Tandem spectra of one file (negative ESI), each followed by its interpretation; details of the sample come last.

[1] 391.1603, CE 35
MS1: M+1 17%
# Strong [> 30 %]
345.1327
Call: Tentative composition C17H27O10-. A better scan would help confirm this. Much of the strong signal is not assigned to this ion. Retention time: 1703 s.

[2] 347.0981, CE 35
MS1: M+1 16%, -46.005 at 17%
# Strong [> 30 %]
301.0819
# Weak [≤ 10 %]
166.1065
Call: Tentative composition C14H19O10-. A better scan would help confirm this. Much of the strong signal is not assigned to this ion. Retention time: 1704 s.

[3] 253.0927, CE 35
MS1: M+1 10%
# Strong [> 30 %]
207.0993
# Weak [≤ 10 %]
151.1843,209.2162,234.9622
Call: Tentative composition C9H17O8-. Much of the strong signal is not assigned to this ion. Retention time: 1707 s.

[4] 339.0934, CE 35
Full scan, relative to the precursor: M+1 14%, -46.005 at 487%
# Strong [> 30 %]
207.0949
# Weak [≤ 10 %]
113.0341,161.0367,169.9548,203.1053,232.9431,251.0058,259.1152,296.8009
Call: Tentative formulas, best first: C16H20ClN2O2S- (45% of fragment height). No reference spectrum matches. Retention time: 1726 s.

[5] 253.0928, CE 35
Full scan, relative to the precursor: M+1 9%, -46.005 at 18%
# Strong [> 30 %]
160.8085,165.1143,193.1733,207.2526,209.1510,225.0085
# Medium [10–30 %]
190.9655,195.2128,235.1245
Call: Tentative composition C9H17O8-. Much of the strong signal is not assigned to this ion. Retention time: 1728 s.

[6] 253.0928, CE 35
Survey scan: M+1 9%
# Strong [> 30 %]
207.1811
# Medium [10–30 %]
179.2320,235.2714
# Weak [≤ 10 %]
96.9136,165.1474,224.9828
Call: Tentative composition C9H17O8-. Much of the strong signal is not assigned to this ion. Retention time: 1734 s.

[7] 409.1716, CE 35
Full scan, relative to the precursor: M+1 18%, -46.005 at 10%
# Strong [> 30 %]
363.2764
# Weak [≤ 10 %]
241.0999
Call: Tentative composition C17H29O11-. A better scan would help confirm this. Much of the strong signal is not assigned to this ion. Retention time: 1752 s.

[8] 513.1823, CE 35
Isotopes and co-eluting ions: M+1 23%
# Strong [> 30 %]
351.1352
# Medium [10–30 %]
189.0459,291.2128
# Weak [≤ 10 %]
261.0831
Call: Composition C20H33O15-; not identified further. A better scan would help confirm this. Retention time: 1759 s.

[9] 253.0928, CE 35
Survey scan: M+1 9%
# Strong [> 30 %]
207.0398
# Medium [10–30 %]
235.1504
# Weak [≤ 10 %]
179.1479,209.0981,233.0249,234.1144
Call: Tentative composition C9H17O8-. A better scan would help confirm this. Much of the strong signal is not assigned to this ion. Retention time: 1759 s.

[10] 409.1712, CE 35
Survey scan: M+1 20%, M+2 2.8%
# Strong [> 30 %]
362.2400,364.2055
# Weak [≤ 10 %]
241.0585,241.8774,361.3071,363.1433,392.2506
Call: Composition C17H29O11-; not identified further. A better scan would help confirm this. Much of the strong signal is not assigned to this ion. Retention time: 1759 s.

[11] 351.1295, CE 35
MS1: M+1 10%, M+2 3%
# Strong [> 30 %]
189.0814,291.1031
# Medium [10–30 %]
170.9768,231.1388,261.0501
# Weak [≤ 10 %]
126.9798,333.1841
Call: Tentative composition C14H23O10-. A better scan would help confirm this. Much of the strong signal is not assigned to this ion. Retention time: 1760 s.

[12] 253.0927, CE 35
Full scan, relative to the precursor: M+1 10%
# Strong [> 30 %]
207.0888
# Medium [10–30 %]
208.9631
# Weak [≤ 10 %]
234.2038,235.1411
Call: Tentative composition C9H17O8-. A better scan would help confirm this. Retention time: 1763 s.

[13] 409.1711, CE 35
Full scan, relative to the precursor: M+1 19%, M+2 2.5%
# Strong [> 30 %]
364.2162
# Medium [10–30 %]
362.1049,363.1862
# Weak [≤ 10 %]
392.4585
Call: Composition C17H29O11-; not identified further. A better scan would help confirm this. Much of the strong signal is not assigned to this ion. Retention time: 1763 s.

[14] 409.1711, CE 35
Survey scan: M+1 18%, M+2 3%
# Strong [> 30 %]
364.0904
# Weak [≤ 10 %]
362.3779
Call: Composition C17H29O11-; not identified further. A better scan would help confirm this. Much of the strong signal is not assigned to this ion. Retention time: 1767 s.

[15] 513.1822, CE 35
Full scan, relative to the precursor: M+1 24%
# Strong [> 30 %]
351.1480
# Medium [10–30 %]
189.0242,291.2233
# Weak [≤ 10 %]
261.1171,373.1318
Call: Composition C20H33O15-; not identified further. A better scan would help confirm this. Retention time: 1767 s.

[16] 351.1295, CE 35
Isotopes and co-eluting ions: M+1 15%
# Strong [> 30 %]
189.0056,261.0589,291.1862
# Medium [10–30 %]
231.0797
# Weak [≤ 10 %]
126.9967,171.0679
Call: Composition C14H23O10-; not identified further. A better scan would help confirm this. Much of the strong signal is not assigned to this ion. Retention time: 1767 s.

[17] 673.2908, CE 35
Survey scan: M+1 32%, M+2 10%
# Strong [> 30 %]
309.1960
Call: Tentative formulas, best first: C41H41N2O7- (64% of fragment height). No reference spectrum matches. Retention time: 1771 s.

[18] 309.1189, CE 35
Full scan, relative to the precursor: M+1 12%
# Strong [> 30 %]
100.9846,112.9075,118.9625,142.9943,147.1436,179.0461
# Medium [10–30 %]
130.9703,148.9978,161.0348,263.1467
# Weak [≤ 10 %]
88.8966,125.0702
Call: Composition C12H21O9-; not identified further. A better scan would help confirm this. Much of the strong signal is not assigned to this ion. Retention time: 1772 s.

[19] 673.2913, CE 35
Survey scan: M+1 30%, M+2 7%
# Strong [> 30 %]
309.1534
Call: Tentative formulas, best first: C41H41N2O7- (49% of fragment height). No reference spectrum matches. Retention time: 1777 s.

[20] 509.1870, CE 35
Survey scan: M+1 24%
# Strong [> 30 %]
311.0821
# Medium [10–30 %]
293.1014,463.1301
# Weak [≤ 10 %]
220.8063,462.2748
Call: Tentative formulas, best first: C27H30FN4OS2- (59% of fragment height). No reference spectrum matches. Retention time: 1779 s.

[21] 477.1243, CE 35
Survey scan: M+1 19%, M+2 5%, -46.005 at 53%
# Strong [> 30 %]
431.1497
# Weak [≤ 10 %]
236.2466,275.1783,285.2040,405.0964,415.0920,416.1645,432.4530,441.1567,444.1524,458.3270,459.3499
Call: Tentative composition C19H25O14-. A better scan would help confirm this. Much of the strong signal is not assigned to this ion. Retention time: 1781 s.

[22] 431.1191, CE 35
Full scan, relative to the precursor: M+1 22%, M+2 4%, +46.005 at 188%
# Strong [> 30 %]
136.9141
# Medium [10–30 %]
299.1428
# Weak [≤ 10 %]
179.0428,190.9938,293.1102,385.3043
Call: Composition C18H23O12-; not identified further. A better scan would help confirm this. Much of the strong signal is not assigned to this ion. Retention time: 1781 s.

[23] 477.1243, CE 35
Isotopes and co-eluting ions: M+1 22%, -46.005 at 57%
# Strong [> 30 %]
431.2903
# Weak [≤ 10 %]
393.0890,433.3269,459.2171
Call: Tentative composition C19H25O14-. A better scan would help confirm this. Much of the strong signal is not assigned to this ion. Retention time: 1784 s.

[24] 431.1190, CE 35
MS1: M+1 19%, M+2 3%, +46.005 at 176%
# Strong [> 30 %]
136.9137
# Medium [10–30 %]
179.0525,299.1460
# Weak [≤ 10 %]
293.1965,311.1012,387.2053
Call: Composition C18H23O12-; not identified further. A better scan would help confirm this. Much of the strong signal is not assigned to this ion. Retention time: 1785 s.

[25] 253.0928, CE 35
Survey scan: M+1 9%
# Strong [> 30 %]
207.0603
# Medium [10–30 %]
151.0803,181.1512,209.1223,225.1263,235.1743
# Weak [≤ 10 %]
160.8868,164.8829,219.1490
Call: Tentative composition C9H17O8-. Much of the strong signal is not assigned to this ion. Retention time: 1785 s.

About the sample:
Listed for the study as a whole: Petroselinum crispum, blank sample
MS platform: LTQ-FT (Thermo Fisher Scientific)
Sample: organism: Petroselinum crispum; cultivar: Paramount; treatment: cultivation shelf grown
Dataset: LC-MS analysis of parsley
Accession: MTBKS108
